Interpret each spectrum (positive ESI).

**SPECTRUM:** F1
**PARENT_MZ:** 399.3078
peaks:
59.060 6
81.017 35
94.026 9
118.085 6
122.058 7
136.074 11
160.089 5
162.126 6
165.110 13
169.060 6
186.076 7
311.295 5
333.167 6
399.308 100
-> Low-mass fragments fit 169.060 C7H9N2O3+, 59.060 C2H7N2+. Retention time: 24.8 min.

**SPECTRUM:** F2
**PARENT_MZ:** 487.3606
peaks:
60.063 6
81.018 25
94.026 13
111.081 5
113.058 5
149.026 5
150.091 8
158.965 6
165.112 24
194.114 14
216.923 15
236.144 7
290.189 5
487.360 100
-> Low-mass fragments fit 111.081 C7H11O+. Retention time: 24.8 min.

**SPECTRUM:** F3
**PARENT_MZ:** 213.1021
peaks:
89.039 3 [C7H5+]
141.056 4
142.067 8
143.075 4
144.067 6 [C9H8N2+•]
144.081 3 [C10H10N+]
145.085 3
155.058 5
169.076 30 [C11H9N2+]
170.084 17 [C11H10N2+•]
171.082 4
180.082 3
198.078 20 [C12H10N2O+•]
213.102 100 [C13H13N2O+ (precursor)]
-> Likely Harmine, COc1ccc2c(c1)[nH]c1c(C)nccc12 (C13H12N2O, [M+H]+). Retention time: 24.7 min.
Possible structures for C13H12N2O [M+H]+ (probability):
  Harmine, COc1ccc2c(c1)[nH]c1c(C)nccc12 (0.84)
  something else (0.16)

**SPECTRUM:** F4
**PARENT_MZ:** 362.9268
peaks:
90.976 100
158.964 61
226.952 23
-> Likely salt cluster ion: C5H5O10Na6+. Retention time: 24.8 min.

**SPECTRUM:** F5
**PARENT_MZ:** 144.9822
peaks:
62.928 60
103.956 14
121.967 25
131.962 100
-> Reads as inorganic or metal-containing ion. Retention time: 24.9 min.

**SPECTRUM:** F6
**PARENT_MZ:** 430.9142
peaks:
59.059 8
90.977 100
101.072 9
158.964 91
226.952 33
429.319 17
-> Likely salt cluster ion: C6H6O12Na7+. Retention time: 24.8 min.

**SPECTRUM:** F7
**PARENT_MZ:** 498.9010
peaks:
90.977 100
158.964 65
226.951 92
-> Likely salt cluster ion: C7H3O10F6Na6+. Retention time: 24.9 min.

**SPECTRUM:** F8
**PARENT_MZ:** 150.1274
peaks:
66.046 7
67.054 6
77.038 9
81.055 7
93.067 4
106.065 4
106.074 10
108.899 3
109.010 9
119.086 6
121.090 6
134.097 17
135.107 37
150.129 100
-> Tentative composition C10H16N+. Retention time: 24.8 min.

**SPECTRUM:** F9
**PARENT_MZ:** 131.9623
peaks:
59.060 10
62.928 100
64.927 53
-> Reads as inorganic or metal-containing ion. Retention time: 24.8 min.

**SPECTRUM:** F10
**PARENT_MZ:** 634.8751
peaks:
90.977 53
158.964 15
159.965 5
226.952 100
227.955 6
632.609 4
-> Reads as inorganic or metal-containing ion. Retention time: 24.7 min.

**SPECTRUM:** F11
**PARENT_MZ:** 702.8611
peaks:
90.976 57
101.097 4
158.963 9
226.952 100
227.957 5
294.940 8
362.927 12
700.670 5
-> Likely salt cluster ion: C7H14O21P2Na9+. A better scan would help confirm this. Retention time: 24.7 min.

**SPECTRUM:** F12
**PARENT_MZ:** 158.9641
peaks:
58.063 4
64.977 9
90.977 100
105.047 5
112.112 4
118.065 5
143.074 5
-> Reads as inorganic or metal-containing ion. Retention time: 24.8 min.

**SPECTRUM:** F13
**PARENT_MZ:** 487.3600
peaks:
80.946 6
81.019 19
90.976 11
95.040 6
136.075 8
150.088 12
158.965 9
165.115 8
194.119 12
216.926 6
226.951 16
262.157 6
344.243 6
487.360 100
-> No confident match or formula. Retention time: 24.8 min.

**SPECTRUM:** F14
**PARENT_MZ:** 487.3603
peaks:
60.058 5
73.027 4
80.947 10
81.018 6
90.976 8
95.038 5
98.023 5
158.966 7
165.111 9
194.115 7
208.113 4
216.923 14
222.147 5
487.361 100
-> Unknown. Retention time: 24.8 min.

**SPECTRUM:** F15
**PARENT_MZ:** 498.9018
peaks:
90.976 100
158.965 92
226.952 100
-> Likely salt cluster ion: C7H3O10F6Na6+. Retention time: 24.8 min.

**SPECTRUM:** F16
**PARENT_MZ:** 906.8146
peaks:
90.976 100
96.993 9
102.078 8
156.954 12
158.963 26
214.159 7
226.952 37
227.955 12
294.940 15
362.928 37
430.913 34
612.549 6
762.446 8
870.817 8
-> Unknown. Retention time: 24.8 min.

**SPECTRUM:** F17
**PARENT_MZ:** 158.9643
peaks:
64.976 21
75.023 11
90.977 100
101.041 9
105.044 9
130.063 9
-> Reads as inorganic or metal-containing ion. Retention time: 24.8 min.

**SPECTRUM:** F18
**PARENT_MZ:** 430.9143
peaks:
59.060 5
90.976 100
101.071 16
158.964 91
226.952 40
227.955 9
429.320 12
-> Likely salt cluster ion: C6H6O12Na7+. Retention time: 24.8 min.

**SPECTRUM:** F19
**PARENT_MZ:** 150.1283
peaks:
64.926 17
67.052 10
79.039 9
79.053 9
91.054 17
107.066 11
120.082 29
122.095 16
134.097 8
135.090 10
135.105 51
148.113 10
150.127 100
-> The ion is C10H16N+. A better scan would help confirm this. Retention time: 24.9 min.

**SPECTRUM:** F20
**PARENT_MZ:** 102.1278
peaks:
46.064 4 [C2H8N+]
58.065 15 [C3H8N+]
59.060 23
60.042 4
60.058 2
60.064 2
61.046 2
72.080 10
73.087 1
74.096 28 [C4H12N+]
102.128 100 [C6H16N+ (precursor)]
-> [M+H]+ of C6H15N; best candidate, uncertain: Triethylamine, CCN(CC)CC. A better scan would help confirm this. Retention time: 24.9 min.
Possible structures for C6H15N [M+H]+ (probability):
  Triethylamine, CCN(CC)CC (0.56)
  hexylamine, CCCCCCN (0.03)
  something else (0.41)

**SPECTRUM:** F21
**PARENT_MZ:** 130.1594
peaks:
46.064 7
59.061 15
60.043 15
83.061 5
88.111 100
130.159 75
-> The ion is C8H20N+. A better scan would help confirm this. Retention time: 24.8 min.

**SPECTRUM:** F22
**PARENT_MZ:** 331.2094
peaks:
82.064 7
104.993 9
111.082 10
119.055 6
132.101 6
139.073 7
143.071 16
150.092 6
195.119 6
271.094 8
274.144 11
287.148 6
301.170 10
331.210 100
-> Low-mass fragments fit 150.092 C9H12NO+, 82.064 C5H8N+. Retention time: 24.9 min.

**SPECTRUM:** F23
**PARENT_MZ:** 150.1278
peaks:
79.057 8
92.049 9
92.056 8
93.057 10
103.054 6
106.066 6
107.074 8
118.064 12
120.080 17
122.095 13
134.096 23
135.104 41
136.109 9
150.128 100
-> The ion is C10H16N+. A better scan would help confirm this. Retention time: 24.9 min.

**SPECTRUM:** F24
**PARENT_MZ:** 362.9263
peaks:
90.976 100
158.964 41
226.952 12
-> Likely salt cluster ion: C5H5O10Na6+. Retention time: 24.8 min.

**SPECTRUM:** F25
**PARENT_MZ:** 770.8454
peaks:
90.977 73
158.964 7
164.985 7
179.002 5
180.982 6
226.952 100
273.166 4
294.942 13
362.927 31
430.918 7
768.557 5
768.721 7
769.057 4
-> Likely salt cluster ion: C8H15O23P2Na10+. Retention time: 24.7 min.

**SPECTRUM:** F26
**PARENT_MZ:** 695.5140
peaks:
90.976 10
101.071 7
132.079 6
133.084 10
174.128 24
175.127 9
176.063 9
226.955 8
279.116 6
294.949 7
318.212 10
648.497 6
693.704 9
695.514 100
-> Low-mass fragments fit 174.128 C12H16N+, 101.071 C4H9N2O+. Retention time: 24.8 min.

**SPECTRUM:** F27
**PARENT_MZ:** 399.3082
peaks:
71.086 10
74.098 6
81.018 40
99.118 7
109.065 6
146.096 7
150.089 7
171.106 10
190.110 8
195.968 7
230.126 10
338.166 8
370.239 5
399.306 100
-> Low-mass fragments fit 146.096 C10H12N+, 99.118 C7H15+, 71.086 C5H11+. Retention time: 24.7 min.

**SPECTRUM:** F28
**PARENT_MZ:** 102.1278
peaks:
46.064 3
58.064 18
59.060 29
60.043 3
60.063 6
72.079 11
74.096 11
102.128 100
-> The ion is C6H16N+. A better scan would help confirm this. Retention time: 24.9 min.

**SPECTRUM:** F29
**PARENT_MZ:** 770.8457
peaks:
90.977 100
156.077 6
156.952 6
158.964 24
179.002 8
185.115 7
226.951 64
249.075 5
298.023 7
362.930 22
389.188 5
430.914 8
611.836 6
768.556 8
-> Likely salt cluster ion: C8H15O23P2Na10+. Retention time: 24.7 min.

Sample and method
Source: Pseudomonas aeruginosa
MS platform: timsTOF Pro
Study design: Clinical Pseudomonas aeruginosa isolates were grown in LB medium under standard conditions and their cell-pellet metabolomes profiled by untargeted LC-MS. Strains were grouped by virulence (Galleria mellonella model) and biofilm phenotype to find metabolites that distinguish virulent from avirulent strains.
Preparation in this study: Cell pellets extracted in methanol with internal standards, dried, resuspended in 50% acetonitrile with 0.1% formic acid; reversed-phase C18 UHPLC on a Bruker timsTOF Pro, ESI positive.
Sample metadata: method: reversed-phase C18 LC-MS, ESI positive, timsTOF Pro; time: grown to OD600 about 2; extract: methanol; material: bacterial cell pellet; strain: isolate ZG316717; medium: LB medium
Data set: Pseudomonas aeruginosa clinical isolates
Tags: Pseudomonas aeruginosa
